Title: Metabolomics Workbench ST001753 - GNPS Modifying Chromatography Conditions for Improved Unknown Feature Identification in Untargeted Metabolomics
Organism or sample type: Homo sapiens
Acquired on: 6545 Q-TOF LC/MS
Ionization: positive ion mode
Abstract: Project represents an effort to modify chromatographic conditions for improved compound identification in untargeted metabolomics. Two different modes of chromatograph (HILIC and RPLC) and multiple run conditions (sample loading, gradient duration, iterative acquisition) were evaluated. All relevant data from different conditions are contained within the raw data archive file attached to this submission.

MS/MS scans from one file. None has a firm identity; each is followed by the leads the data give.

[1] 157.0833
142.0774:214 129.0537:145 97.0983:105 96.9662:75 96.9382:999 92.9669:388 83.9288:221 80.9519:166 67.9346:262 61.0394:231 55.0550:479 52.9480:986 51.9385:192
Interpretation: Reads as inorganic or metal-containing ion. Estimated probability 0.80.

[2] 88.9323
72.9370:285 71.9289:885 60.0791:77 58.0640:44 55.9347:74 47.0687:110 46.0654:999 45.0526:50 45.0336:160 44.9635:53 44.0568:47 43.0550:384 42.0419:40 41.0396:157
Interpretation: Probably not a sample metabolite as such: iron adduct ion, FeHO2+. Estimated probability 0.97.

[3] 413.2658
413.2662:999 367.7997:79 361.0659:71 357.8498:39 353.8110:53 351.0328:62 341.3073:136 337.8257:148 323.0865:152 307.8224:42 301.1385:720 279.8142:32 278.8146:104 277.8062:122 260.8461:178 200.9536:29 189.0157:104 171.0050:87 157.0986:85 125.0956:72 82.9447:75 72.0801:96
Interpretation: Tentatively Dioctyl Phthalate, CCCCCCCCOC(=O)c1ccccc1C(=O)OCCCCCCCC or a related isomer (C24H38O4, [M+Na]+).

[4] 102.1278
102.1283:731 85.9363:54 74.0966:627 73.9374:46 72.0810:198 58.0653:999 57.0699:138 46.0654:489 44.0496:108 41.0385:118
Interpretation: Likely Triethylamine, CCN(CC)CC (C6H15N, [M+H]+). Likely class: Organonitrogen compounds. Estimated probability 0.80.
Peaks:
102.1283 C6H16N+ precursor
74.0966 C4H12N+
72.0810 C4H10N+
58.0653 C3H8N+
57.0699 C4H9+
46.0654 C2H8N+
44.0496 C2H6N+
41.0385 C3H5+
Possible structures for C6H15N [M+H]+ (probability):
Triethylamine, CCN(CC)CC 80%
something else 20%

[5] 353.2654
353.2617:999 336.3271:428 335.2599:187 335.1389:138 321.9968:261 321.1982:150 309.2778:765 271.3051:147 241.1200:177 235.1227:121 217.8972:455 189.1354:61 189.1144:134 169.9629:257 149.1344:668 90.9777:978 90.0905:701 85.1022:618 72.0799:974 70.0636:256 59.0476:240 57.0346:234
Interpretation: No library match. No formula scored well. Small ions: 90.0905 C4H12NO+, 72.0799 C4H10N+.

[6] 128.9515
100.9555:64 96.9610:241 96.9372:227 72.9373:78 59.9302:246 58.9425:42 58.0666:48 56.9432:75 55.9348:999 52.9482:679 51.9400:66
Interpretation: Reads as inorganic or metal-containing ion. Estimated probability 0.80.

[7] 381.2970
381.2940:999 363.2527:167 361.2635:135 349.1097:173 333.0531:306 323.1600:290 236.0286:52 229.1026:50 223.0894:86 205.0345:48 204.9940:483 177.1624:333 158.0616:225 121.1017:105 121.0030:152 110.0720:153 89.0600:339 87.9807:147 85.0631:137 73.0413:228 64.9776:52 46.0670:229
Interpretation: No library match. No formula scored well. Small ions: 121.1017 C9H13+, 89.0600 C4H9O2+. Possible markers: 89.0600 (polyethylene glycol unit).

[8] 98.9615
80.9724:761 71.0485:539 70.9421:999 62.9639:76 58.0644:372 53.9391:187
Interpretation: Reads as inorganic or metal-containing ion. Estimated probability 0.80.

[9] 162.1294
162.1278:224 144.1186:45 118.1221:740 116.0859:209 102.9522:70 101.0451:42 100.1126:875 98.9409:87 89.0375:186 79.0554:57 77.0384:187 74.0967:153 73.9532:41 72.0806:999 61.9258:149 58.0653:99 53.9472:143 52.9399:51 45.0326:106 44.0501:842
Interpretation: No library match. No formula scored well. Small ions: 77.0384 C6H5+, 74.0967 C4H12N+, 72.0806 C4H10N+, 58.0653 C3H8N+, 44.0501 C2H6N+.

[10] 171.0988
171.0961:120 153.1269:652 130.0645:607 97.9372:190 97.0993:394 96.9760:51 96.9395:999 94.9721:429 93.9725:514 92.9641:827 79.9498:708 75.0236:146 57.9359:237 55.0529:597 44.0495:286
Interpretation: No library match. No formula scored well. Precursor loses C2H2O3 to 97.0993.

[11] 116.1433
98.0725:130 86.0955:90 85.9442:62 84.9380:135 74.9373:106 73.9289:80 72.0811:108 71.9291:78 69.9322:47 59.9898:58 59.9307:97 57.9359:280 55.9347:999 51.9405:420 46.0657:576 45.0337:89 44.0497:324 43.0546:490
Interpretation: C7H18N+; most likely C7H17N as [M+H]+. No structure assigned. Some main peaks are unassigned, so the spectrum may be mixed.

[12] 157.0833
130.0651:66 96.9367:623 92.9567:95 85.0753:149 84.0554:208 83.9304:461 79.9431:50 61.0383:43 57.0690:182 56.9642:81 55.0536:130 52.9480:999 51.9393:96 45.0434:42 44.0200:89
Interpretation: Reads as inorganic or metal-containing ion. Estimated probability 0.80.

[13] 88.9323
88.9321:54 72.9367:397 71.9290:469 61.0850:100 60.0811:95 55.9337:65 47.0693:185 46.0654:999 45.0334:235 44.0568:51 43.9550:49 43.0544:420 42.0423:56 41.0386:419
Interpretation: Probably not a sample metabolite as such: iron adduct ion, FeHO2+. Estimated probability 0.97.

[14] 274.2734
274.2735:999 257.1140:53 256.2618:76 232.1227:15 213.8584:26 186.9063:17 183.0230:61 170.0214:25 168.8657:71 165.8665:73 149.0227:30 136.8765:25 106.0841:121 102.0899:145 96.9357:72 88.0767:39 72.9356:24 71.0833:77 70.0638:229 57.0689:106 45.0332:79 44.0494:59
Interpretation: C16H36NO2+; most likely C16H35NO2 as [M+H]+. No structure assigned.

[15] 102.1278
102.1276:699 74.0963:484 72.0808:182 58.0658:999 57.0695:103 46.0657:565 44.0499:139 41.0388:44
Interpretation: Likely Triethylamine, CCN(CC)CC (C6H15N, [M+H]+). Likely class: Organonitrogen compounds. Estimated probability 0.80.
Peaks:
102.1276 C6H16N+ precursor
74.0963 C4H12N+
72.0808 C4H10N+
58.0658 C3H8N+
57.0695 C4H9+
46.0657 C2H8N+
44.0499 C2H6N+
41.0388 C3H5+
Possible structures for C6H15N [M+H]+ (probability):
Triethylamine, CCN(CC)CC 80%
something else 20%

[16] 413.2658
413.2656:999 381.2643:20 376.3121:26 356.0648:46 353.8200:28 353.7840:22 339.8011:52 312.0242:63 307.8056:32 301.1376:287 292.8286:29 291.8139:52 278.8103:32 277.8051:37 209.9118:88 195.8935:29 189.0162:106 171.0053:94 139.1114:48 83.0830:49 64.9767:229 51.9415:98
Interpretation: Ion formula C24H38NaO4+; adduct and structure open.

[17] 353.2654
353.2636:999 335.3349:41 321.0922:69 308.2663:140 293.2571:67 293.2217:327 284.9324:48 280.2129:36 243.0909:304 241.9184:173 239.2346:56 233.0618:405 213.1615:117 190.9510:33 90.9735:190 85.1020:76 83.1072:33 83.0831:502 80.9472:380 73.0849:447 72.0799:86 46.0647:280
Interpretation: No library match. No formula scored well. Small ions: 85.1020 C6H13+, 72.0799 C4H10N+, 46.0647 C2H8N+.

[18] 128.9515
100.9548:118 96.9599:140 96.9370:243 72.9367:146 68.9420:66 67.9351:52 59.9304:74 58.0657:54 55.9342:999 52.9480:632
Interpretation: Reads as inorganic or metal-containing ion. Estimated probability 0.80.

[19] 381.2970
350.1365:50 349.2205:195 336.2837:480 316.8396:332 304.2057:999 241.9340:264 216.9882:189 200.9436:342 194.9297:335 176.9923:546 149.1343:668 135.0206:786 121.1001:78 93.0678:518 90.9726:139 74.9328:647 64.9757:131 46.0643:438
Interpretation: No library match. No formula scored well. Small ions: 121.1001 C9H13+, 46.0643 C2H8N+.

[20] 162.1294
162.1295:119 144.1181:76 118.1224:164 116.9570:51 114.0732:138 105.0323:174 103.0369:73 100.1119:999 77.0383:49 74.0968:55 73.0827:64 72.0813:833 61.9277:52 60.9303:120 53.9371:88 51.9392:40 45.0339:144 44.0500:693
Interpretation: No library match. No formula scored well. Small ions: 100.1119 C6H14N+, 44.0500 C2H6N+.

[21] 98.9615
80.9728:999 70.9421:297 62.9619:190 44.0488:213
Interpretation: Reads as inorganic or metal-containing ion. Estimated probability 0.80.

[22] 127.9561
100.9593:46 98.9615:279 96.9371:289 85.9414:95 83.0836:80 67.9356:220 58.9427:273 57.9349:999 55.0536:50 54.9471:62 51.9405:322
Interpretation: Reads as inorganic or metal-containing ion. Estimated probability 0.80.
